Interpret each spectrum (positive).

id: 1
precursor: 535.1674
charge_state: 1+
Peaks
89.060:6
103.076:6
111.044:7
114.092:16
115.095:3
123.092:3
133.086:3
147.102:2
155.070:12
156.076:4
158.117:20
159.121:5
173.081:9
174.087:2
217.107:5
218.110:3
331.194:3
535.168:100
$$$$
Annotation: Fragments with one fitting formula: 89.060 C4H9O2+. Possible markers: 89.060 (polyethylene glycol unit). Retention 3.7 min.

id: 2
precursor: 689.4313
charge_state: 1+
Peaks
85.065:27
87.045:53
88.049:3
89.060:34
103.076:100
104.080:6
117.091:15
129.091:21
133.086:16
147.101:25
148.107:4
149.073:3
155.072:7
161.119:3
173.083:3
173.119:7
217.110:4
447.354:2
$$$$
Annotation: Ion formula probably C32H65O15+. Retention 3.8 min.

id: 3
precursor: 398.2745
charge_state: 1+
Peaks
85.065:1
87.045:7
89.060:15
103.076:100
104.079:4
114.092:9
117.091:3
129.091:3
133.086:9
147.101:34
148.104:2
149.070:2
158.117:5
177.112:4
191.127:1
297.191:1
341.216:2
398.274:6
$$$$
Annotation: Tentatively C=CCOCCOCCOCCOCCOCCOCCOCCOC (C18H36O8, [M+NH4]+). Class: Organooxygen compounds. Retention 3.8 min.
Possible structures for C18H36O8 [M+NH4]+ (probability): 66% C=CCOCCOCCOCCOCCOCCOCCOCCOC; 34% none of these

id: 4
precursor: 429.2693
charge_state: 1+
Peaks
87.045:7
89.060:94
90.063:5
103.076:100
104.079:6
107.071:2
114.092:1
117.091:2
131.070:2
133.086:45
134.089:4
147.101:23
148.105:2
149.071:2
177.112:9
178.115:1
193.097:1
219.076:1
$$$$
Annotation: [M+H]+ of C19H40O10, probably nonaethylene glycol monomethyl ether, COCCOCCOCCOCCOCCOCCOCCOCCOCCO. Class: Organooxygen compounds. Retention 3.8 min.
Possible structures for C19H40O10 [M+H]+ (probability): 76% nonaethylene glycol monomethyl ether, COCCOCCOCCOCCOCCOCCOCCOCCOCCO; 24% none of these

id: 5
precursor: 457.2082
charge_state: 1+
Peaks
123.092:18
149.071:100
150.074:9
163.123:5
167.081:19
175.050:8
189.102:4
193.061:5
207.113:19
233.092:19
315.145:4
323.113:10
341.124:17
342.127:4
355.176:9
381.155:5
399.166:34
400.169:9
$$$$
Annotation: Ion formula probably C20H34NaO10+. Another ion of the same compound would help confirm this. Much of the strong signal is not assigned to this ion. Retention 3.8 min.

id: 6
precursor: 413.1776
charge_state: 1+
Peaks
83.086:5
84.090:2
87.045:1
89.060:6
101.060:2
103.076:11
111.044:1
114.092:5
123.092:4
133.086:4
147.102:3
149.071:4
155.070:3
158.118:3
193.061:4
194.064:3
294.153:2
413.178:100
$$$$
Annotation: Ion formula probably C18H30NaO9+. Another ion of the same compound would help confirm this. Retention 3.8 min.

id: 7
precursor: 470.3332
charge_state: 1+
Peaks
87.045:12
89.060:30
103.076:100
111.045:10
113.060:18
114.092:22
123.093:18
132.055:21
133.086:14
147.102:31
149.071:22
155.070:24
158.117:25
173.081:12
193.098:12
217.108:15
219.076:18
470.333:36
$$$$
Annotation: Ion formula probably C22H48NO9+. Another ion of the same compound would help confirm this. Retention 3.8 min.

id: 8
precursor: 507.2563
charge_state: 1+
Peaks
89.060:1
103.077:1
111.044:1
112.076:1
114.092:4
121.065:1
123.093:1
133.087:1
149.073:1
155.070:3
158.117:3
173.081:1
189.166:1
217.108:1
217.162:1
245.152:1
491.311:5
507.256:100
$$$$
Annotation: Ion formula probably C22H44KO10+. Another ion of the same compound would help confirm this. Retention 3.8 min.

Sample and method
Organism or sample type: Homo sapiens
Mass spectrometer: Q Exactive
Preparation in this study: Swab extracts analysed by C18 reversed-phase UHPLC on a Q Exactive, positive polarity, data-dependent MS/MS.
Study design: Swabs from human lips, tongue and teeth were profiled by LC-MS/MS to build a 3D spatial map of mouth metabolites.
Material: mouth swab
Method: C18 RP-UHPLC, Q Exactive, positive mode
Dataset: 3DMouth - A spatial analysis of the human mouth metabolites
